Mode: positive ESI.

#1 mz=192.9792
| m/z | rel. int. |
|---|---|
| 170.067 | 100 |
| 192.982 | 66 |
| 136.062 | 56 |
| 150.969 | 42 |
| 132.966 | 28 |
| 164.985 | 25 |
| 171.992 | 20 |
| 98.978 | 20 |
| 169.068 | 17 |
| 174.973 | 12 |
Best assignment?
Losses from the precursor: CO to 164.985, C2H2O to 150.969. No formula scored well. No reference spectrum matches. tR 44 s.

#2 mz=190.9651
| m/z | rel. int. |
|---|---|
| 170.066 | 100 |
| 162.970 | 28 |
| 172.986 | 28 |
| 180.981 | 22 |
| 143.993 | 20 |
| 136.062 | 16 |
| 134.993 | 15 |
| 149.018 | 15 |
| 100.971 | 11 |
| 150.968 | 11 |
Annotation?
Losses from the precursor: CO to 162.970. No formula scored well. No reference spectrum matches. tR 50 s.

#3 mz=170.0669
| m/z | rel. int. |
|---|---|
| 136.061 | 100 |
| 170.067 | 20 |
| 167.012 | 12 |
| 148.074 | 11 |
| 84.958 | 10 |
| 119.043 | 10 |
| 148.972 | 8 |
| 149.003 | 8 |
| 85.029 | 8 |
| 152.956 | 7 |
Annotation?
Best ion formula, uncertain: C5H8N5O2+. This ion alone may not settle the call. tR 52 s.

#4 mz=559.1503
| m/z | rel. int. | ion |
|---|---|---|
| 291.071 | 100 |  |
| 159.029 | 53 |  |
| 137.047 | 49 | C7H7NO2+• |
| 224.040 | 33 |  |
| 422.107 | 25 |  |
| 329.042 | 20 |  |
| 290.064 | 16 |  |
| 311.030 | 12 |  |
| 292.071 | 10 |  |
| 356.078 | 10 |  |
Best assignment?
The ion is C20H24N8NaO10+. A better scan would help confirm this. tR 65 s.

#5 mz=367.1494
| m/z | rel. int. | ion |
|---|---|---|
| 367.148 | 100 | precursor |
| 170.059 | 35 | C11H8NO+ |
| 247.107 | 33 | C13H15N2O3+ |
| 230.082 | 32 | C13H12NO3+ |
| 182.058 | 23 | C12H8NO+ |
| 271.110 | 17 |  |
| 188.071 | 16 | C11H10NO2+ |
| 229.095 | 15 | C13H13N2O2+ |
| 146.062 | 14 |  |
| 142.069 | 13 |  |
What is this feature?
Ion C17H23N2O7+, likely [M+H]+ of C17H22N2O7; structure open. A better scan would help confirm this. tR 77 s.
Candidates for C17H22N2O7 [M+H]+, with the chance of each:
O=C(O)C1Cc2c([nH]c3ccccc23)C(C(O)C(O)C(O)C(O)CO)N1 (0.25)
Tryptophan 2-C-mannoside, NC(Cc1c(C2OC(CO)C(O)C(O)C2O)[nH]c2ccccc12)C(=O)O (0.18)
1-beta-D-Glucopyranosyl-L-tryptophan, NC(Cc1cn(C2OC(CO)C(O)C(O)C2O)c2ccccc12)C(=O)O (0.09)
other (0.48)

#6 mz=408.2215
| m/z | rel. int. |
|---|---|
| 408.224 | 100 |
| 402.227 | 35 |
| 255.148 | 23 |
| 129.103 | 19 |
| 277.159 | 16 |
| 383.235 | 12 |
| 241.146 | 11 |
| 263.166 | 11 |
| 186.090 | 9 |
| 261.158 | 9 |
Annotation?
By mass alone: 129.103 C6H13N2O+. No formula scored well. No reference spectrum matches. tR 98 s.

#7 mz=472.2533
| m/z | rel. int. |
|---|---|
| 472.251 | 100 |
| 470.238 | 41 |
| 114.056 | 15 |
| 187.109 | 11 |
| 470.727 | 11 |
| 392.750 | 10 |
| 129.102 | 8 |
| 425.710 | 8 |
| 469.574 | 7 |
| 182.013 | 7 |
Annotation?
By mass alone: 114.056 C5H8NO2+. No formula scored well. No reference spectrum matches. tR 100 s.

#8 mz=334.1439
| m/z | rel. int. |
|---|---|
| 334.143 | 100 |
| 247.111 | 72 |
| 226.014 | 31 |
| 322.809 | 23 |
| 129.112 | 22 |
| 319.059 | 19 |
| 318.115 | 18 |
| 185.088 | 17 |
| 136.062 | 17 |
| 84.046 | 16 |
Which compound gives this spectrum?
By mass alone: 129.112 C5H13N4+. No formula scored well. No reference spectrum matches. tR 101 s.

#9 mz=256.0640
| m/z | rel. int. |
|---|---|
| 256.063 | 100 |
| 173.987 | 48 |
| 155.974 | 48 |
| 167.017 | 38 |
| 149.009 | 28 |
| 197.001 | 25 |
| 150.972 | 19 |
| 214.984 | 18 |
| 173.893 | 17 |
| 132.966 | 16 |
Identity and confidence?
Best ion formula, uncertain: C11H14NO4S+. A better scan would help confirm this. tR 101 s.

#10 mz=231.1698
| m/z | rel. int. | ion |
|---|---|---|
| 86.097 | 100 | C5H12N+ |
| 231.169 | 36 | precursor |
| 148.983 | 15 |  |
| 140.021 | 14 |  |
| 172.091 | 12 |  |
| 130.049 | 11 | C5H8NO3+ |
| 84.081 | 11 | C5H10N+ |
| 171.027 | 10 |  |
| 217.109 | 10 |  |
| 113.957 | 10 |  |
Identity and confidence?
Ion C11H23N2O3+, likely [M+H]+ of C11H22N2O3; structure open. Class: Carboxylic acids and derivatives. tR 104 s.

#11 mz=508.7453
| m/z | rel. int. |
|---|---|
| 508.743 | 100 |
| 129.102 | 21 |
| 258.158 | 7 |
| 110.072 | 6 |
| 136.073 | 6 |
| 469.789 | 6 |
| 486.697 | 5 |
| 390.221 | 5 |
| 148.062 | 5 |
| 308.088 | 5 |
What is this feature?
By mass alone: 129.102 C6H13N2O+. No formula scored well. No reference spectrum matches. tR 120 s.

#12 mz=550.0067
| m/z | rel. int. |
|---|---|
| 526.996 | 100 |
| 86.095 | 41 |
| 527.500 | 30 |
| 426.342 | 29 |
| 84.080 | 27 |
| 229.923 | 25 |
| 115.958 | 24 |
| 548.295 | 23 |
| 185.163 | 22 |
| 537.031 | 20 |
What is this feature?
By mass alone: 86.095 C5H12N+, 84.080 C5H10N+. Commonly read as 86.095 (leucine or isoleucine immonium), 84.080 (lysine or pipecolate immonium), though other structures fit. No formula scored well. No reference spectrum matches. tR 122 s.

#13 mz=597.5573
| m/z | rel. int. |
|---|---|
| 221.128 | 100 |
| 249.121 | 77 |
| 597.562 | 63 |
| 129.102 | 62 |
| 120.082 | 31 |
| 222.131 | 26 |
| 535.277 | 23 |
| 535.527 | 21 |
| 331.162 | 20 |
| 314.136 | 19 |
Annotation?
Tentative formulas, best first: C36H73N2O4+ (56% of fragment height). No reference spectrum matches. tR 133 s.

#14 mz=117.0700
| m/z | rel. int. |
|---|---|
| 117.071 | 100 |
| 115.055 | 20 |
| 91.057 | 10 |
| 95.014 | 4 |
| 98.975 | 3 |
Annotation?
The ion is C9H9+. tR 134 s.

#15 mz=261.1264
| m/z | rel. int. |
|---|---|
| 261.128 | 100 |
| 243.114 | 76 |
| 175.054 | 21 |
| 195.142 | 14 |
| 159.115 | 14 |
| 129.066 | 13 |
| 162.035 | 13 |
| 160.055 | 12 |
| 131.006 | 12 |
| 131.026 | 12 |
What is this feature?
Losses from the precursor: H2O to 243.114. Tentative formulas, best first: C11H21N2O3S+ (48% of fragment height). If right, neutral C11H20N2O3S, [M+H]+. Assuming C11H21N2O3S+: fragments: 243.114 C11H19N2O2S+, 131.026 C4H7N2OS+, 129.066 C5H9N2O2+. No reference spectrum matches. tR 183 s.

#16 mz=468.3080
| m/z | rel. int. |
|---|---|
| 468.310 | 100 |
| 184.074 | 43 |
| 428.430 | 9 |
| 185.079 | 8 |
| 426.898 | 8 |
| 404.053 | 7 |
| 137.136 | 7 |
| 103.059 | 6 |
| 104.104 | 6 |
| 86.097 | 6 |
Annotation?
The ion is C22H47NO7P+. tR 216 s.

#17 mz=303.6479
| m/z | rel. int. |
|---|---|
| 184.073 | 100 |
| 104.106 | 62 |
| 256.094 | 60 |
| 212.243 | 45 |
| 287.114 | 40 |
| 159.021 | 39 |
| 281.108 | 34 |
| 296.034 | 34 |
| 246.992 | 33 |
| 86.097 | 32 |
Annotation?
By mass alone: 86.097 C5H12N+. No formula scored well. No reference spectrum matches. tR 245 s.

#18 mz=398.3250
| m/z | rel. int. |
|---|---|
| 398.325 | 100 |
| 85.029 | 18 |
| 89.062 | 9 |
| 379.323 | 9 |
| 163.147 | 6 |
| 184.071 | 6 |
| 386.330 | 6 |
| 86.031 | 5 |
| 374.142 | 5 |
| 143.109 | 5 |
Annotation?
By mass alone: 163.147 C12H19+, 85.029 C4H5O2+. No formula scored well. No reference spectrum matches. tR 248 s.

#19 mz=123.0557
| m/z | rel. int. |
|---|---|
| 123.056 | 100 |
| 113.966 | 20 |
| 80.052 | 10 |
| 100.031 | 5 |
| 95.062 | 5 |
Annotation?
Best ion formula, uncertain: C6H7N2O+. A better scan would help confirm this. tR 257 s.

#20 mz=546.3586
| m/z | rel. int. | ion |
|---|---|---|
| 546.353 | 100 | precursor |
| 184.073 | 84 | C5H15NO4P+ |
| 104.106 | 23 | C5H14NO+ |
| 146.980 | 13 |  |
| 125.000 | 11 | C2H6O4P+ |
| 105.110 | 11 |  |
| 185.074 | 10 |  |
| 363.288 | 10 | C23H39O3+ |
| 544.340 | 9 |  |
| 86.097 | 7 | C5H12N+ |
Best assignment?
Best ion formula, uncertain: C28H53NO7P+. Class: Glycerophospholipids. tR 262 s.

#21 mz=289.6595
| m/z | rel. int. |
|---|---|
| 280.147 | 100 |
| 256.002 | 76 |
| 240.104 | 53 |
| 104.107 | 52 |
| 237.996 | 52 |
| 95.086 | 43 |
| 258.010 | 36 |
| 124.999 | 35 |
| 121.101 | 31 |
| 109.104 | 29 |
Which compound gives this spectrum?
No formula scored well. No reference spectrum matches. tR 275 s.

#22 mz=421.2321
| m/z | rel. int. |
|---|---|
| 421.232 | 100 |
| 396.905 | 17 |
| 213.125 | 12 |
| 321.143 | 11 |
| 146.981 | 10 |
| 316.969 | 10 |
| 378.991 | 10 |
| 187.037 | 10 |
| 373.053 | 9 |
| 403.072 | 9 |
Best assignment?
Best ion formula, uncertain: C18H39NaO7P+. tR 289 s.

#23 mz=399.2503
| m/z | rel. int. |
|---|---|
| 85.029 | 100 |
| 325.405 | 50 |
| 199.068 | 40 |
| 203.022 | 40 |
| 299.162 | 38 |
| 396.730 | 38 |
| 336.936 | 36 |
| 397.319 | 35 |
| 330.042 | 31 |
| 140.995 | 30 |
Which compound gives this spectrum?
The ion is C18H40O7P+. A better scan would help confirm this. Some main peaks are unassigned, so the spectrum may be mixed. tR 290 s.

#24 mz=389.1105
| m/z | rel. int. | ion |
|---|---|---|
| 223.062 | 100 |  |
| 225.044 | 81 | C13H6FN2O+ |
| 297.087 | 32 | C19H12F3+ (loss of CH4N2O3) |
| 226.043 | 27 |  |
| 299.059 | 23 |  |
| 224.067 | 20 |  |
| 355.069 | 17 | C19H10F3N2O2+ (loss of CH6O) |
| 250.885 | 16 |  |
| 262.916 | 15 |  |
| 349.695 | 15 |  |
What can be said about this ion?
Best ion formula, uncertain: C20H16F3N2O3+. A better scan would help confirm this. tR 308 s.

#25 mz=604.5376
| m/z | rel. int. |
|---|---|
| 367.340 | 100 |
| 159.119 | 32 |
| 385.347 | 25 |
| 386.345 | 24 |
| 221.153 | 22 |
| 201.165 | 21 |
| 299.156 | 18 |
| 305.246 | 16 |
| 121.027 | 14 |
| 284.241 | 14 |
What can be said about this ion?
No formula scored well. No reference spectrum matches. tR 418 s.

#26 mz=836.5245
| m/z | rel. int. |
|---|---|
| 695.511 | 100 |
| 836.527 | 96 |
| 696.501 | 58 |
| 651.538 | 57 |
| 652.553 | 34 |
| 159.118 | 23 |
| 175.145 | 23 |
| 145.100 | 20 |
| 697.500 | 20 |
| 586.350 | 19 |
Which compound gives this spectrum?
No formula scored well. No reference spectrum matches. tR 596 s.

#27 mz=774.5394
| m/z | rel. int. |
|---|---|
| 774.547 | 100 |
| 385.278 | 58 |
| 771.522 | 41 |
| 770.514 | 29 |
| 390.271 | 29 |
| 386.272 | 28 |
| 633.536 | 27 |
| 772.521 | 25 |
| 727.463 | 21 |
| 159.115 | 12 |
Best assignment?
No formula scored well. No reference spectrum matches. tR 684 s.

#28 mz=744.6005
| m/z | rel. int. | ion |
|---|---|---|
| 264.269 | 100 | C18H34N+ |
| 385.276 | 90 | C28H35N+• |
| 726.592 | 79 |  |
| 564.540 | 37 |  |
| 546.524 | 31 | C36H68NO2+ |
| 727.602 | 28 |  |
| 364.259 | 28 |  |
| 282.282 | 23 |  |
| 600.507 | 23 | C39H68O4+• |
| 265.275 | 22 |  |
Which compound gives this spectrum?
Ion C42H82NO9+, likely [M+H]+ of C42H81NO9; structure open. tR 685 s.

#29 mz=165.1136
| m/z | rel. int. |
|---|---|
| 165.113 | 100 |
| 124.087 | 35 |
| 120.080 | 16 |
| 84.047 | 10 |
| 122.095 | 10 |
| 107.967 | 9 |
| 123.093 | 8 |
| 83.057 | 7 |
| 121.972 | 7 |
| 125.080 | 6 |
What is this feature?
Best ion formula, uncertain: C8H13N4+. tR 755 s.

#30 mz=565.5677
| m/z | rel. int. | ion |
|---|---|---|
| 565.567 | 100 | precursor |
| 282.280 | 93 | C18H36NO+ |
| 310.311 | 79 | C20H40NO+ |
| 327.337 | 17 | C20H43N2O+ |
| 309.329 | 17 |  |
| 283.283 | 14 |  |
| 311.317 | 13 |  |
| 281.297 | 11 |  |
| 299.307 | 10 |  |
| 562.337 | 10 |  |
What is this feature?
[M+H]+ of C36H72N2O2; probably N-[2-(hexadecanoylamino)ethyl]octadecanamide, CCCCCCCCCCCCCCCCCC(=O)NCCNC(=O)CCCCCCCCCCCCCCC or a near isomer. Class: Fatty Acyls. A better scan would help confirm this. tR 852 s.
Candidates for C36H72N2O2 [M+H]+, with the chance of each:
N-[2-(hexadecanoylamino)ethyl]octadecanamide, CCCCCCCCCCCCCCCCCC(=O)NCCNC(=O)CCCCCCCCCCCCCCC (0.71)
other (0.29)

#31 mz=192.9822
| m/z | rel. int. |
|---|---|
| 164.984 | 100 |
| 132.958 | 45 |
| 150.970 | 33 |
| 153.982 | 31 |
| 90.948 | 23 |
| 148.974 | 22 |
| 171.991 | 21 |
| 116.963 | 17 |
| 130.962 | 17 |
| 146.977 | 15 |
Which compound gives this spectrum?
Losses from the precursor: CH2O2 to 146.977. No formula scored well. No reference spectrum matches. tR 899 s.

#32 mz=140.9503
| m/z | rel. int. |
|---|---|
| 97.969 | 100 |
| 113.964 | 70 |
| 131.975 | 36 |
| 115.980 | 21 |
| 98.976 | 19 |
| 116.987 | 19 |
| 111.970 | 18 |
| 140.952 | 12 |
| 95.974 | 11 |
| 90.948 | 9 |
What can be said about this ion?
Likely inorganic or metal-containing ion. tR 900 s.

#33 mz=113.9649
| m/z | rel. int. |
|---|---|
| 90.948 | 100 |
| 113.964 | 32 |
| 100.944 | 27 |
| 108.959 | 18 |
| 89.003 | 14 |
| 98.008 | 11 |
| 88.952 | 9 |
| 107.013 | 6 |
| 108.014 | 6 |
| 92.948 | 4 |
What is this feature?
Probably not a sample metabolite as such: iron adduct ion, FeC2H4NO+. tR 900 s.

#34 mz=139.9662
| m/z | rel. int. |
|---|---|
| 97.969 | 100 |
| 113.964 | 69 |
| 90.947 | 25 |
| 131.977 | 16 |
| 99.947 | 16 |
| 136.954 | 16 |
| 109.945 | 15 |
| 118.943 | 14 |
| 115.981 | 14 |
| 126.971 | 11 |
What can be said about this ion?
Likely inorganic or metal-containing ion. tR 901 s.

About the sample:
Organism or sample type: Mus musculus
Acquired on: maXis
Health: autism spectrum disorder model
Project: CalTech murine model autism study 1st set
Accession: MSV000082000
